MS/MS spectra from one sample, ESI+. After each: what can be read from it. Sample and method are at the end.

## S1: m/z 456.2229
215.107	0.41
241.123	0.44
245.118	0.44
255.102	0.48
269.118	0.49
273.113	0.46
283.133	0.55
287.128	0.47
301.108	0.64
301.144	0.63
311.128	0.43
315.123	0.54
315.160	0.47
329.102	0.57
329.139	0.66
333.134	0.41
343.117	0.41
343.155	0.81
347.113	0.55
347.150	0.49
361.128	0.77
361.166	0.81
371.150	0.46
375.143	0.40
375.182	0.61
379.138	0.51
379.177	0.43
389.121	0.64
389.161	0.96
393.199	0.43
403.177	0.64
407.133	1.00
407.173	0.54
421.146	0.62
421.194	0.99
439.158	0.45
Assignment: The ion is C22H34NO9+. Eluted at 6.8 min.

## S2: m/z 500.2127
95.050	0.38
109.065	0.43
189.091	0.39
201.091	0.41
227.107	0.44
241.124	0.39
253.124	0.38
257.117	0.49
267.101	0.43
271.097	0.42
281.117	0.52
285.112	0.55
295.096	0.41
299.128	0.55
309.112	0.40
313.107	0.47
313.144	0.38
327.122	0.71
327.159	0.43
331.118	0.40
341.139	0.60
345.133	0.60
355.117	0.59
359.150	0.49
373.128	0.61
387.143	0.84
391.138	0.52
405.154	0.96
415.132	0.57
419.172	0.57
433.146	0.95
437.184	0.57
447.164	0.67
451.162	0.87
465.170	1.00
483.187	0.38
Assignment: Ion C23H34NO11+, likely [M+NH4]+ of C23H30O11; structure open. Eluted at 6.3 min.

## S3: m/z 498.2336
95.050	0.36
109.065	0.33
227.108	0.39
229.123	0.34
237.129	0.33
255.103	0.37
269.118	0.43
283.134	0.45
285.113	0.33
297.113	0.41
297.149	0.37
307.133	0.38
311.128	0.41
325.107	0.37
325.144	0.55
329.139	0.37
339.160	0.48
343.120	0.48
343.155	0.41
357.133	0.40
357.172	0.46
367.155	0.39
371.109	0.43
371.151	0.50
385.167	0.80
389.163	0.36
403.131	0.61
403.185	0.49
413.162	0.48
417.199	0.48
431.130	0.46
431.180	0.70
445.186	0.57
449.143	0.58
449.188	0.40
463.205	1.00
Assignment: Tentative composition C24H36NO10+. Eluted at 6.6 min.

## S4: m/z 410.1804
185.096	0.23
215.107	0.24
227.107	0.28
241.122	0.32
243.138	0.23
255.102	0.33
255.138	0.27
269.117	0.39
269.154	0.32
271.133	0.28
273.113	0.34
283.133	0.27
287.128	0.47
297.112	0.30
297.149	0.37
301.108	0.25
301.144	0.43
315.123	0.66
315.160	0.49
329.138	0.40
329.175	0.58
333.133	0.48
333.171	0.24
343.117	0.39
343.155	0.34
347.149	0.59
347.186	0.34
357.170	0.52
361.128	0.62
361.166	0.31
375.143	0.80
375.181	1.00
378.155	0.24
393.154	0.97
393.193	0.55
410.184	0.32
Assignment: The ion is C20H28NO8+. Confidence 0.99. Eluted at 6.8 min.
Peaks: 410.184 = precursor; 378.155 = C19H24NO7+; 361.128 = C19H21O7+; 347.149 = C19H23O6+; 333.171 = C19H25O5+; 333.133 = C18H21O6+; 315.160 = C19H23O4+; 315.123 = C18H19O5+; 301.144 = C18H21O4+; 301.108 = C17H17O5+; 297.149 = C19H21O3+; 297.112 = C18H17O4+; 287.128 = C17H19O4+; 283.133 = C18H19O3+; 273.113 = C16H17O4+; 271.133 = C17H19O3+; 269.154 = C18H21O2+; 269.117 = C17H17O3+; 243.138 = C16H19O2+; 241.122 = C16H17O2+; 227.107 = C15H15O2+; 215.107 = C14H15O2+; 185.096 = C13H13O+

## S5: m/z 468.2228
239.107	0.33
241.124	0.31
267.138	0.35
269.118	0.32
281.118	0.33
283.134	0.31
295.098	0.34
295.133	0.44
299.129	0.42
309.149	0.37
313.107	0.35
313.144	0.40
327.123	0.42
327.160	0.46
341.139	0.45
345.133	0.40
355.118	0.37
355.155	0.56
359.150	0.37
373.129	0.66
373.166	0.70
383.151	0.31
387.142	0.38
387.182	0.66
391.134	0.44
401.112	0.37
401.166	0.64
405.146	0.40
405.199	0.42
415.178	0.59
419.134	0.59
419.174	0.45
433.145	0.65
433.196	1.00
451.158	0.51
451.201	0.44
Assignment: Ion C23H34NO9+, likely [M+NH4]+ of C23H30O9; structure open. Eluted at 6.3 min.

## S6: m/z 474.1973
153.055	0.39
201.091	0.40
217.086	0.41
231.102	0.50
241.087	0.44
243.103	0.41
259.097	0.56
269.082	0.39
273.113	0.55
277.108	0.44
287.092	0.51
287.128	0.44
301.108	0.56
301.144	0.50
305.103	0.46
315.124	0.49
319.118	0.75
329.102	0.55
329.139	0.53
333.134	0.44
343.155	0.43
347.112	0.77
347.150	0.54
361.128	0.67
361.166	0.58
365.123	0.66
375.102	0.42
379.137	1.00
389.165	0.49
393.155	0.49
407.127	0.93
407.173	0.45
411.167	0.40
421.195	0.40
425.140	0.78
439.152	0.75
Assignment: The ion is C21H32NO11+. Confidence 0.97. Eluted at 6.4 min.
Peaks: 421.195 = C18H31NO10+•; 411.167 = C20H27O9+; 393.155 = C20H25O8+; 365.123 = C18H21O8+; 361.166 = C20H25O6+; 361.128 = C19H21O7+; 347.150 = C19H23O6+; 347.112 = C18H19O7+; 343.155 = C20H23O5+; 333.134 = C18H21O6+; 329.139 = C19H21O5+; 329.102 = C18H17O6+; 315.124 = C18H19O5+; 301.144 = C18H21O4+; 277.108 = C15H17O5+; 259.097 = C15H15O4+; 243.103 = C15H15O3+; 241.087 = C15H13O3+; 231.102 = C14H15O3+; 217.086 = C13H13O3+; 201.091 = C13H13O2+; 153.055 = C8H9O3+

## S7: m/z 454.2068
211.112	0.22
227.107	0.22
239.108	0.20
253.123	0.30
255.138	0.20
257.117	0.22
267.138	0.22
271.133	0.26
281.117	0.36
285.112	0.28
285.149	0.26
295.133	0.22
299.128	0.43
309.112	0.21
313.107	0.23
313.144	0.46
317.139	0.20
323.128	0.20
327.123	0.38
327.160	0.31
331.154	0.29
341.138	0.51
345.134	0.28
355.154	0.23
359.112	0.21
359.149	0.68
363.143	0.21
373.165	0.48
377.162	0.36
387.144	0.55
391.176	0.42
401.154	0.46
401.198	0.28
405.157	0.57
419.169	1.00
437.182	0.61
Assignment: Ion C22H32NO9+, likely [M+NH4]+ of C22H28O9; structure open. Confidence 0.99. Eluted at 6.5 min.
Peaks: 437.182 = C22H29O9+; 405.157 = C21H25O8+; 391.176 = C21H27O7+; 387.144 = C21H23O7+; 377.162 = C20H25O7+; 373.165 = C21H25O6+; 359.149 = C20H23O6+; 355.154 = C21H23O5+; 345.134 = C19H21O6+; 341.138 = C20H21O5+; 331.154 = C19H23O5+; 327.160 = C20H23O4+; 327.123 = C19H19O5+; 323.128 = C20H19O4+; 317.139 = C18H21O5+; 313.144 = C19H21O4+; 309.112 = C19H17O4+; 285.149 = C18H21O3+; 271.133 = C17H19O3+; 239.108 = C16H15O2+; 227.107 = C15H15O2+; 211.112 = C15H15O+

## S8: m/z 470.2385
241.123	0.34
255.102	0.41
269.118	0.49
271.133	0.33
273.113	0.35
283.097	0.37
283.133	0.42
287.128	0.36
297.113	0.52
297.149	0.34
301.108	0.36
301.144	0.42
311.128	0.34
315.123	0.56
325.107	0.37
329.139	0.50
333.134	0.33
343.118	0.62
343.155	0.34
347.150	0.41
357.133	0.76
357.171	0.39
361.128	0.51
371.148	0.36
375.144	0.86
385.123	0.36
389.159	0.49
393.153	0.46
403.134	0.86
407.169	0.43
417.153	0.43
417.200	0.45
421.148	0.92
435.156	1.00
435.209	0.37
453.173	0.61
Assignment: The ion is C23H36NO9+. Some main peaks are unassigned, so the spectrum may be mixed. Eluted at 6.6 min.

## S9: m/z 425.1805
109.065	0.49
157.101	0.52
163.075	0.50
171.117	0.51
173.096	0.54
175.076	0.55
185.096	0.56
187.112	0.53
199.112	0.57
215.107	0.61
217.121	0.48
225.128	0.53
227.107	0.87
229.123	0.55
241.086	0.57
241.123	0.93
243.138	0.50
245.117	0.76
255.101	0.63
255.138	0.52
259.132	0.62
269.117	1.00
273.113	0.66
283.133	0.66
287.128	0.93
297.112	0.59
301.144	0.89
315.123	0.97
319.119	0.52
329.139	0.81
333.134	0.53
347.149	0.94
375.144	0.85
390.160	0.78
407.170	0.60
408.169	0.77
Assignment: Ion C21H29O9+, likely [M+H]+ of C21H28O9; structure open. Confidence 0.94. Eluted at 6.7 min.
Peaks: 375.144 = C20H23O7+; 347.149 = C19H23O6+; 333.134 = C18H21O6+; 329.139 = C19H21O5+; 319.119 = C17H19O6+; 315.123 = C18H19O5+; 301.144 = C18H21O4+; 297.112 = C18H17O4+; 287.128 = C17H19O4+; 283.133 = C18H19O3+; 273.113 = C16H17O4+; 255.138 = C17H19O2+; 245.117 = C15H17O3+; 243.138 = C16H19O2+; 241.123 = C16H17O2+; 229.123 = C15H17O2+; 227.107 = C15H15O2+; 225.128 = C16H17O+; 215.107 = C14H15O2+; 199.112 = C14H15O+; 187.112 = C13H15O+; 185.096 = C13H13O+; 175.076 = C11H11O2+; 173.096 = C12H13O+; 171.117 = C13H15+; 163.075 = C10H11O2+; 157.101 = C12H13+; 109.065 = C7H9O+

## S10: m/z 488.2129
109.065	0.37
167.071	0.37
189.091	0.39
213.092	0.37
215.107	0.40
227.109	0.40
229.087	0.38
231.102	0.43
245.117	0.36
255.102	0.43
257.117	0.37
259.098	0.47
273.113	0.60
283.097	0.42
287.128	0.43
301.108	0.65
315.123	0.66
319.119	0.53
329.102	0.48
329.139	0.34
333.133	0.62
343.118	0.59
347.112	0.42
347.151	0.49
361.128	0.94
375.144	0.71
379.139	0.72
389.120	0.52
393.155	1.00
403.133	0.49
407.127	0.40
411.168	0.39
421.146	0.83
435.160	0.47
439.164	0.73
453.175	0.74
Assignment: Ion C22H34NO11+, likely [M+NH4]+ of C22H30O11; structure open. Eluted at 6.7 min.

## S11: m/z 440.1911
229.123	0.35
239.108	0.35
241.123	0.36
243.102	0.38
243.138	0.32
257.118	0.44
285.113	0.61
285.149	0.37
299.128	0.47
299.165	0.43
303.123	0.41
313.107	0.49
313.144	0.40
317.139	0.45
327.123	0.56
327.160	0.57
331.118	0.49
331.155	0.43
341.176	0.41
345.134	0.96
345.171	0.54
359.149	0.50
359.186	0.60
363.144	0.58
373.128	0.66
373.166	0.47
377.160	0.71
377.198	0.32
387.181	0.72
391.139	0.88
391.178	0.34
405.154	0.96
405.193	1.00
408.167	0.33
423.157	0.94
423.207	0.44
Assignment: The ion is C21H30NO9+. Confidence 0.99. Eluted at 6.7 min.
Peaks: 408.167 = C20H26NO8+; 391.139 = C20H23O8+; 377.160 = C20H25O7+; 373.128 = C20H21O7+; 363.144 = C19H23O7+; 359.149 = C20H23O6+; 345.171 = C20H25O5+; 345.134 = C19H21O6+; 331.155 = C19H23O5+; 331.118 = C18H19O6+; 327.160 = C20H23O4+; 327.123 = C19H19O5+; 317.139 = C18H21O5+; 313.144 = C19H21O4+; 313.107 = C18H17O5+; 303.123 = C17H19O5+; 299.165 = C19H23O3+; 299.128 = C18H19O4+; 285.149 = C18H21O3+; 257.118 = C16H17O3+; 243.138 = C16H19O2+; 243.102 = C15H15O3+; 241.123 = C16H17O2+; 239.108 = C16H15O2+; 229.123 = C15H17O2+

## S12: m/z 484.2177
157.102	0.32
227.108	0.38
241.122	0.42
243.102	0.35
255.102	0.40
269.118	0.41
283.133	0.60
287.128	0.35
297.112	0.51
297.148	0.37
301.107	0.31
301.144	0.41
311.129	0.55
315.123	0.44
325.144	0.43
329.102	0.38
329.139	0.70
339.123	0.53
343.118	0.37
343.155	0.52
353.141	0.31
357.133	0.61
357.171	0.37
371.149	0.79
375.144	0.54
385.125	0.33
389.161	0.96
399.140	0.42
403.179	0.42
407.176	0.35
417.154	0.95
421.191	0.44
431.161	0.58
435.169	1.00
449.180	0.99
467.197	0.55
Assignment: Ion C23H34NO10+, likely [M+NH4]+ of C23H30O10; structure open. Eluted at 6.8 min.

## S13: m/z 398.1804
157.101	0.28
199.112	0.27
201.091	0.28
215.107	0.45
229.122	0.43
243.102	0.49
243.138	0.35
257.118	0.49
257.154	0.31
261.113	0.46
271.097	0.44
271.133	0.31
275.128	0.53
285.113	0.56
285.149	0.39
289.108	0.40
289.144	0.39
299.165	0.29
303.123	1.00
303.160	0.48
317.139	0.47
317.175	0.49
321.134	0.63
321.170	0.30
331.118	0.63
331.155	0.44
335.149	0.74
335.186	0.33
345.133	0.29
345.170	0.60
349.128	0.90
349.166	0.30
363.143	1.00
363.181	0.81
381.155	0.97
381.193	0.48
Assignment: Ion C19H28NO8+, likely [M+NH4]+ of C19H24O8; structure open. Confidence 0.99. Eluted at 6.8 min.
Peaks: 381.155 = C19H25O8+; 349.128 = C18H21O7+; 335.149 = C18H23O6+; 331.118 = C18H19O6+; 321.170 = C18H25O5+; 321.134 = C17H21O6+; 317.139 = C18H21O5+; 303.160 = C18H23O4+; 303.123 = C17H19O5+; 289.144 = C17H21O4+; 289.108 = C16H17O5+; 285.149 = C18H21O3+; 285.113 = C17H17O4+; 275.128 = C16H19O4+; 271.133 = C17H19O3+; 271.097 = C16H15O4+; 261.113 = C15H17O4+; 257.154 = C17H21O2+; 257.118 = C16H17O3+; 243.138 = C16H19O2+; 229.122 = C15H17O2+; 215.107 = C14H15O2+; 201.091 = C13H13O2+; 199.112 = C14H15O+; 157.101 = C12H13+

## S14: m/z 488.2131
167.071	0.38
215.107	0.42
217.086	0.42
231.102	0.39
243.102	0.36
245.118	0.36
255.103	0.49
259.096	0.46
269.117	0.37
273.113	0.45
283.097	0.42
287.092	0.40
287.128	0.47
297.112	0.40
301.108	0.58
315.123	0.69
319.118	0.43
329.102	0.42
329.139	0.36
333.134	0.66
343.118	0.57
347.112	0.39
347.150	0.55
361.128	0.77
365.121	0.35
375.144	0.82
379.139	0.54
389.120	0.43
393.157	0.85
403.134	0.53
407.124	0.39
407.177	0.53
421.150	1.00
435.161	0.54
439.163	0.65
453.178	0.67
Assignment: Ion C22H34NO11+, likely [M+NH4]+ of C22H30O11; structure open. Confidence 0.76. Eluted at 6.3 min.
Peaks: 453.178 = C22H29O10+; 439.163 = C21H27O10+; 421.150 = C21H25O9+; 393.157 = C20H25O8+; 379.139 = C19H23O8+; 375.144 = C20H23O7+; 361.128 = C19H21O7+; 347.150 = C19H23O6+; 343.118 = C19H19O6+; 329.139 = C19H21O5+; 255.103 = C16H15O3+; 245.118 = C15H17O3+; 243.102 = C15H15O3+; 231.102 = C14H15O3+; 217.086 = C13H13O3+; 215.107 = C14H15O2+; 167.071 = C9H11O3+

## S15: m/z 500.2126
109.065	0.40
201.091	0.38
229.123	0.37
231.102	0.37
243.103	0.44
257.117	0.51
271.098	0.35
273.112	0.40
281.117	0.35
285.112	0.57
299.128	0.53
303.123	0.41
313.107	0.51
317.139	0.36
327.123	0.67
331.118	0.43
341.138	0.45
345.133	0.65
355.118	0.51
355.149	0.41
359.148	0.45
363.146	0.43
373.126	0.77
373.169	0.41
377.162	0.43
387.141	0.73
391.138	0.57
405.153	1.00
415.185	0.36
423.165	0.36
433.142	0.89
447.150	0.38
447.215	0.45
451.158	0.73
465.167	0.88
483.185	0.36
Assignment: The ion is C23H34NO11+. Eluted at 6.7 min.

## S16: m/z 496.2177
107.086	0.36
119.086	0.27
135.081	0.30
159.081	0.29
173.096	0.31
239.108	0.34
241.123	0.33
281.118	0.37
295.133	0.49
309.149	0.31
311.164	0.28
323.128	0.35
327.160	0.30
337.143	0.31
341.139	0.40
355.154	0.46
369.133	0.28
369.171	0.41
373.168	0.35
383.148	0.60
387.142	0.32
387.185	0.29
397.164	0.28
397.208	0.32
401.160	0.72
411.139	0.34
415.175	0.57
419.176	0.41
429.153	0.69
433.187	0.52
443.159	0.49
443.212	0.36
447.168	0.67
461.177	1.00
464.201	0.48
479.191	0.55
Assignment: The ion is C24H34NO10+. This scan alone may not settle the call. Eluted at 6.4 min.

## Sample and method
Source given for the study: environmental samples
Instrument: Q Exactive
Preparation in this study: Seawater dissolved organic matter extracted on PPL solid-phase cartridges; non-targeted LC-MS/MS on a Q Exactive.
Extract: PPL solid-phase extraction
Setting: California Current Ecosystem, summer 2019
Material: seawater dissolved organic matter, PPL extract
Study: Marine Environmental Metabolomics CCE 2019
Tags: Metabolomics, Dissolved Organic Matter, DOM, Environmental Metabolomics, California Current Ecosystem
